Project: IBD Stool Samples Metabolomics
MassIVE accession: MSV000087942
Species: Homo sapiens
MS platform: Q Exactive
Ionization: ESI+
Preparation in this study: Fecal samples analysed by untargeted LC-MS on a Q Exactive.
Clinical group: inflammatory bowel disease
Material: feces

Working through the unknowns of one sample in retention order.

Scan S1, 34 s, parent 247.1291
86.097 (100, C5H12N+), 201.124 (79, C9H17N2O3+ (loss of CH2O2)), 132.102 (69, C6H14NO2+), 88.039 (51, C3H6NO2+), 116.071 (51, C5H10NO2+), 141.103 (37, C7H13N2O+), 104.053 (35), 166.086 (32, C9H12NO2+ (loss of CH7NO3)), 212.092 (28, C10H14NO4+ (loss of H2O + NH3)), 187.108 (20, C8H15N2O3+ (loss of C2H4O2))
Interpretation: Tentatively Asp-Ile, CCC(C)C(NC(=O)C(N)CC(=O)O)C(=O)O or a related isomer (C10H18N2O5, [M+H]+). Likely class: Carboxylic acids and derivatives. (p = 0.63).
Chance of each structure for C10H18N2O5 [M+H]+: 63% Asp-Ile, CCC(C)C(NC(=O)C(N)CC(=O)O)C(=O)O | 11% aspartylleucine, CC(C)CC(NC(=O)C(N)CC(=O)O)C(=O)O | 26% none of these

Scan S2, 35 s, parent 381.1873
261.145 (100, C11H21N2O5+), 114.092 (86, C6H12NO+), 219.134 (83, C9H19N2O4+), 116.071 (81, C5H10NO2+), 243.134 (61, C11H19N2O4+), 72.081 (61, C4H10N+), 74.060 (54, C3H8NO+), 98.060 (45, C5H8NO+), 118.086 (39, C5H12NO2+), 197.129 (36, C10H17N2O2+)
Interpretation: Ion C15H29N2O9+, likely [M+H]+ of C15H28N2O9; structure open. (p = 0.84)

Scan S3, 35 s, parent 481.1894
261.095 (100, C9H18NaO7+), 481.189 (94, C18H34NaO13+ precursor), 262.098 (9)
Interpretation: Best ion formula, uncertain: C18H34NaO13+. A better scan would help confirm this. (p = 0.70)

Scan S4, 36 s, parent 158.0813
70.065 (100, C4H8N+ pyrrolinium (proline/pyrrolidine immonium)), 112.076 (76, C6H10NO+ (loss of CH2O2)), 100.076 (53, C5H10NO+ (loss of C2H2O2)), 116.071 (28, C5H10NO2+ (loss of C2H2O)), 158.081 (17, C7H12NO3+ precursor), 113.964 (14), 125.003 (11), 140.071 (10, C7H10NO2+ (loss of H2O)), 106.992 (9), 128.951 (9)
Interpretation: Likely N-acetylproline, CC(=O)N1CCCC1C(=O)O (C7H11NO3, [M+H]+). (p = 0.72).
Chance of each structure for C7H11NO3 [M+H]+: 72% N-acetylproline, CC(=O)N1CCCC1C(=O)O | 28% none of these

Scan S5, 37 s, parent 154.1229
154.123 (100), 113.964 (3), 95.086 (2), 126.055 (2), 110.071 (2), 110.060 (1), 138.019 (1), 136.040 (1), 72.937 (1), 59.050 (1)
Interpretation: Best ion formula, uncertain: C9H16NO+.

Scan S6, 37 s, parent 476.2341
85.029 (100, C4H5O2+), 111.044 (44, C6H7O2+), 97.029 (27, C5H5O2+), 101.060 (24, C5H9O2+), 185.081 (24, C9H13O4+), 109.029 (17, C6H5O2+), 127.039 (17, C6H7O3+), 221.102 (16, C9H17O6+), 203.092 (14, C9H15O5+), 87.044 (13, C4H7O2+)
Interpretation: Ion C18H38NO13+, likely [M+NH4]+ of C18H34O13; structure open. A better scan would help confirm this. (p = 0.74)

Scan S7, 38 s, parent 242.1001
242.100 (100, C9H17NNaO5+ precursor), 86.097 (68, C5H12N+), 84.045 (47, C4H6NO+), 197.129 (46), 132.102 (42, C6H14NO2+), 224.091 (11, C9H15NNaO4+ (loss of H2O)), 129.066 (11), 112.037 (8, C3H7NNaO2+), 153.052 (7, C6H10NaO3+ (loss of C3H7NO2)), 129.102 (7)
Interpretation: Tentatively pantothenic acid, CC(C)(CO)C(O)C(=O)NCCC(=O)O (C9H17NO5, [M+Na]+). (p = 0.59).
Chance of each structure for C9H17NO5 [M+Na]+: 59% pantothenic acid, CC(C)(CO)C(O)C(=O)NCCC(=O)O | 41% none of these

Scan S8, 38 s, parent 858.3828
143.071 (100, C7H11O3+), 97.029 (64, C5H5O2+), 85.029 (39, C4H5O2+), 203.092 (19, C9H15O5+), 185.081 (13, C9H13O4+), 113.060 (8, C6H9O2+), 127.039 (7, C6H7O3+), 144.074 (7), 155.070 (5, C8H11O3+), 59.050 (5, C3H7O+)
Interpretation: Best ion formula, uncertain: C33H64NO24+. (p = 0.58)

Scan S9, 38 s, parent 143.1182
86.097 (100, C5H12N+ (loss of C2H3NO)), 85.029 (56), 84.960 (56), 114.115 (54), 100.112 (50, C6H14N+ (loss of HNCO)), 72.081 (27, C4H10N+ (loss of C3H5NO)), 120.024 (20), 98.060 (13, C5H8NO+ (loss of C2H7N)), 59.050 (11, C3H7O+ (loss of C4H8N2)), 98.097 (11, C6H12N+ (loss of CH3NO))
Interpretation: Ion formula C7H15N2O+; adduct and structure open. A better scan would help confirm this. (p = 0.90)

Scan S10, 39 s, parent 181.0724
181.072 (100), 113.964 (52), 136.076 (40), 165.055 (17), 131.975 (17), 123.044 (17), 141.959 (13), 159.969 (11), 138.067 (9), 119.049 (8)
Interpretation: Ion formula C7H9N4O2+; adduct and structure open.

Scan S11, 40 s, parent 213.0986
185.104 (100, C7H13N4O2+ (loss of CO)), 170.080 (34, C6H10N4O2+•), 116.071 (29, C5H10NO2+ (loss of C3H3N3O)), 72.081 (23, C4H10N+), 70.065 (9, C4H8N+), 86.097 (8, C5H12N+), 169.061 (8, C7H9N2O3+ (loss of CH4N2)), 186.107 (7), 195.113 (6), 168.066 (5)
Interpretation: Tentatively CN(C=O)c1c(N)n(C)c(=O)n(C)c1=O (C8H12N4O3, [M+H]+). (p = 0.52).
Chance of each structure for C8H12N4O3 [M+H]+: 52% CN(C=O)c1c(N)n(C)c(=O)n(C)c1=O | 48% none of these

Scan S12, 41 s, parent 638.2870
85.029 (100, C4H5O2+), 143.071 (59, C7H11O3+), 111.044 (54, C6H7O2+), 97.029 (54, C5H5O2+), 203.092 (32, C9H15O5+), 185.081 (27, C9H13O4+), 109.029 (19, C6H5O2+), 127.039 (19, C6H7O3+), 101.060 (17, C5H9O2+), 83.049 (12, C5H7O+)
Interpretation: Ion C24H48NO18+, likely [M+NH4]+ of C24H44O18; structure open. Likely class: Organooxygen compounds. (p = 0.86)

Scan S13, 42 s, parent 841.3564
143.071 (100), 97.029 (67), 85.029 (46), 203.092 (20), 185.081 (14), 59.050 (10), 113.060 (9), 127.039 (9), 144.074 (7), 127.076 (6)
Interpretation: By mass alone: 143.071 C7H11O3+, 127.076 C7H11O2+, 127.039 C6H7O3+, 113.060 C6H9O2+, 97.029 C5H5O2+, 85.029 C4H5O2+, 59.050 C3H7O+.

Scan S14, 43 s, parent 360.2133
86.097 (100, C5H12N+), 185.165 (64, C10H21N2O+), 72.081 (63, C4H10N+), 213.160 (26, C11H21N2O2+), 116.071 (26, C5H10NO2+), 148.061 (19, C5H10NO4+), 84.081 (16, C5H10N+), 70.065 (14, C4H8N+), 129.103 (12, C6H13N2O+), 261.145 (10, C11H21N2O5+ (loss of C5H9NO))
Interpretation: Tentatively Leu-Val-Glu, CC(C)CC(N)C(=O)NC(C(=O)NC(CCC(=O)O)C(=O)O)C(C)C or a related isomer (C16H29N3O6, [M+H]+). (p = 0.50).
Chance of each structure for C16H29N3O6 [M+H]+: 8% Leu-Val-Glu, CC(C)CC(N)C(=O)NC(C(=O)NC(CCC(=O)O)C(=O)O)C(C)C | 6% Val-Leu-Glu, CC(C)CC(NC(=O)C(N)C(C)C)C(=O)NC(CCC(=O)O)C(=O)O | 86% none of these

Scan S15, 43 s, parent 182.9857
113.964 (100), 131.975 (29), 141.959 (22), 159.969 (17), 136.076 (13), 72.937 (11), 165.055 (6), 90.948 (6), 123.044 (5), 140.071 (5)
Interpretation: Likely inorganic or metal-containing ion. (p = 0.80)

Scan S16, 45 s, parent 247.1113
116.071 (100, C5H10NO2+), 104.053 (68, C4H10NS+), 86.097 (35, C5H12N+), 56.050 (27, C3H6N+), 132.102 (24, C6H14NO2+), 70.065 (23, C4H8N+), 247.111 (19, C10H19N2O3S+ precursor), 201.124 (14, C9H17N2O3+ (loss of CH2S)), 72.081 (13, C4H10N+), 88.039 (9, C3H6NO2+)
Interpretation: Likely Methionylproline, CSCCC(N)C(=O)N1CCCC1C(=O)O or a close isomer (C10H18N2O3S, [M+H]+). Likely class: Carboxylic acids and derivatives. (p = 0.70).
Chance of each structure for C10H18N2O3S [M+H]+: 70% Methionylproline, CSCCC(N)C(=O)N1CCCC1C(=O)O | 30% none of these

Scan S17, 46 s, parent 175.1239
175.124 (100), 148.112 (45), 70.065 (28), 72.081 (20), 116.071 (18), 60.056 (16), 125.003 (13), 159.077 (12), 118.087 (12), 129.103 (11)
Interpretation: Ion formula C11H15N2+; adduct and structure open. May be an in-source fragment.

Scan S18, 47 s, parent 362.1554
86.097 (100, C5H12N+), 185.056 (70, C7H9N2O4+), 132.102 (54, C6H14NO2+), 309.181 (39), 231.061 (34, C8H11N2O6+), 84.081 (32, C5H10N+), 203.067 (30, C7H11N2O5+), 88.039 (27, C3H6NO2+), 164.107 (21, C10H14NO+), 72.081 (18, C4H10N+)
Interpretation: Ion C14H24N3O8+, likely [M+H]+ of C14H23N3O8; structure open. Likely class: Polypeptides. (p = 0.98).
Chance of each structure for C14H23N3O8 [M+H]+: 6% Asp-Asp-Leu, CC(C)CC(NC(=O)C(CC(=O)O)NC(=O)C(N)CC(=O)O)C(=O)O | 5% Asp-Asp-Ile, CCC(C)C(NC(=O)C(CC(=O)O)NC(=O)C(N)CC(=O)O)C(=O)O | 89% none of these

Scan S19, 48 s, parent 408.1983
229.118 (100, C10H17N2O4+), 212.092 (90, C10H14NO4+), 288.156 (60, C12H22N3O5+), 166.086 (59, C9H12NO2+), 86.097 (56, C5H12N+), 213.124 (52, C10H17N2O3+), 120.081 (43, C8H10N+), 246.145 (38, C10H20N3O4+), 271.129 (37, C12H19N2O5+), 70.065 (36, C4H8N+)
Interpretation: Ion C16H30N3O9+, likely [M+H]+ of C16H29N3O9; structure open. (p = 0.74)

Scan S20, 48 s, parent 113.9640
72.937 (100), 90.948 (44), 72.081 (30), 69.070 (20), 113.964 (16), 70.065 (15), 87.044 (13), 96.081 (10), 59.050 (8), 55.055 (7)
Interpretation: Reads as iron adduct ion (FeC2H4NO+). (p = 0.97)

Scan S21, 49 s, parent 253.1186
175.123 (100, C11H15N2+ (loss of CH2O4)), 148.112 (85, C10H14N+), 166.086 (41, C9H12NO2+ (loss of C3H5NO2)), 120.081 (36, C8H10N+), 60.045 (24, C2H6NO+), 195.113 (20, C10H15N2O2+ (loss of C2H2O2)), 140.035 (18, C6H6NO3+), 237.123 (16), 158.097 (15, C11H12N+ (loss of CH5NO4)), 84.081 (15, C5H10N+)
Interpretation: Likely Ser-phe, NC(CO)C(=O)NC(Cc1ccccc1)C(=O)O or a close isomer (C12H16N2O4, [M+H]+). (p = 0.77).
Chance of each structure for C12H16N2O4 [M+H]+: 77% Ser-phe, NC(CO)C(=O)NC(Cc1ccccc1)C(=O)O | 23% none of these

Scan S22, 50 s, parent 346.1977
72.081 (100, C4H10N+), 118.087 (81, C5H12NO2+), 183.113 (71, C9H15N2O2+), 201.124 (63, C9H17N2O3+), 86.097 (26, C5H12N+), 102.055 (16, C4H8NO2+), 84.045 (15, C4H6NO+), 229.119 (14, C10H17N2O4+), 211.108 (12, C10H15N2O3+), 74.060 (9, C3H8NO+)
Interpretation: Tentatively Glu-Val-Val, CC(C)C(NC(=O)C(NC(=O)C(N)CCC(=O)O)C(C)C)C(=O)O or a related isomer (C15H27N3O6, [M+H]+). (p = 0.61).
Chance of each structure for C15H27N3O6 [M+H]+: 61% Glu-Val-Val, CC(C)C(NC(=O)C(NC(=O)C(N)CCC(=O)O)C(C)C)C(=O)O | 39% none of these

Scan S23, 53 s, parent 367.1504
229.097 (100, C13H13N2O2+), 188.071 (84, C11H10NO2+), 349.140 (49, C17H21N2O6+ (loss of H2O)), 332.113 (44, C17H18NO6+ (loss of H2O + NH3)), 146.060 (34, C9H8NO+), 144.081 (34, C10H10N+), 120.081 (32, C8H10N+), 156.081 (31, C11H10N+), 276.123 (30, C15H18NO4+ (loss of C2H5NO3)), 221.129 (25, C12H17N2O2+)
Interpretation: Likely 1-beta-D-Glucopyranosyl-L-tryptophan, NC(Cc1cn(C2OC(CO)C(O)C(O)C2O)c2ccccc12)C(=O)O or a close isomer (C17H22N2O7, [M+H]+). (p = 0.83).
Chance of each structure for C17H22N2O7 [M+H]+: 30% Tryptophan 2-C-mannoside, NC(Cc1c(C2OC(CO)C(O)C(O)C2O)[nH]c2ccccc12)C(=O)O | 22% 1-beta-D-Glucopyranosyl-L-tryptophan, NC(Cc1cn(C2OC(CO)C(O)C(O)C2O)c2ccccc12)C(=O)O | 3% O=C(O)C1Cc2c([nH]c3ccccc23)C(C(O)C(O)C(O)C(O)CO)N1 | 45% none of these

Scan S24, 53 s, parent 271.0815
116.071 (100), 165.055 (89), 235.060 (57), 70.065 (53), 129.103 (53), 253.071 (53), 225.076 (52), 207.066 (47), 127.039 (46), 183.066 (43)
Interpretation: Precursor loses H2O to 253.071, 2 H2O to 235.060, CH2O2 to 225.076, CH2O2 + H2O to 207.066. By mass alone: 127.039 C6H7O3+, 116.071 C5H10NO2+, 70.065 C4H8N+. Often a marker: 70.065 (proline immonium); isomers are possible.

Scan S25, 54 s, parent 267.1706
250.144 (100, C14H20NO3+ (loss of NH3)), 267.171 (75, C14H23N2O3+ precursor), 72.081 (73, C4H10N+ (piece *CCCCN)), 137.060 (50, C8H9O2+ (piece *Cc1ccc(O)c(OC)c1)), 179.071 (18, C10H11O3+ (piece *C(=O)CCc1ccc(O)c(OC)c1)), 251.148 (16), 136.076 (13, C8H10NO+), 120.081 (5, C8H10N+), 138.063 (4)
Interpretation: Likely COc1cc(CCC(=O)NCCCCN)ccc1O (C14H22N2O3, [M+H]+). (p = 0.75).
Chance of each structure for C14H22N2O3 [M+H]+: 75% COc1cc(CCC(=O)NCCCCN)ccc1O | 25% none of these

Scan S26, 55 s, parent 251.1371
251.137 (100, C11H20N2NaO3+ precursor), 235.108 (54), 138.053 (47, C5H9NNaO2+), 217.097 (46), 154.084 (33, C6H13NNaO2+ (loss of C5H7NO)), 166.086 (33, C9H12NO2+ (loss of C2H8NNaO)), 86.097 (26, C5H12N+), 205.098 (23), 72.081 (23, C4H10N+), 84.081 (19, C5H10N+)
Interpretation: Ion C11H20N2NaO3+, likely [M+Na]+ of C11H20N2O3; structure open. Another ion of the same compound would help confirm this. (p = 0.92)

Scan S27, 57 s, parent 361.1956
200.129 (100, C10H18NO3+), 307.166 (81, C16H23N2O4+ (loss of 3 H2O)), 86.097 (78, C5H12N+), 325.176 (46, C16H25N2O5+ (loss of 2 H2O)), 164.107 (46, C10H14NO+), 309.181 (41), 116.071 (29, C5H10NO2+), 132.102 (28, C6H14NO2+), 84.081 (26, C5H10N+), 72.081 (22, C4H10N+)
Interpretation: Best ion formula, uncertain: C16H29N2O7+. (p = 0.56)

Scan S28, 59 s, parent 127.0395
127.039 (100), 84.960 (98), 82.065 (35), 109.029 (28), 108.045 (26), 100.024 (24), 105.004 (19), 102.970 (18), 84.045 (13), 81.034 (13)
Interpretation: Ion formula C6H7O3+; adduct and structure open. Some main peaks are unassigned, so the spectrum may be mixed.

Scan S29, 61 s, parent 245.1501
245.150 (100, C11H21N2O4+ precursor), 114.066 (95), 86.097 (76, C5H12N+), 70.066 (45, C4H8N+), 188.071 (43), 142.032 (33), 112.076 (31, C6H10NO+), 84.081 (31, C5H10N+), 72.081 (24, C4H10N+), 116.071 (23)
Interpretation: Ion C11H21N2O4+, likely [M+H]+ of C11H20N2O4; structure open. (p = 0.82)

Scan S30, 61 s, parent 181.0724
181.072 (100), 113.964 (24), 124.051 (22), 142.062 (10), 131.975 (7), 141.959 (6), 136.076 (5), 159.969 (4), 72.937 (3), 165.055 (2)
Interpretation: Ion formula C7H9N4O2+; adduct and structure open.
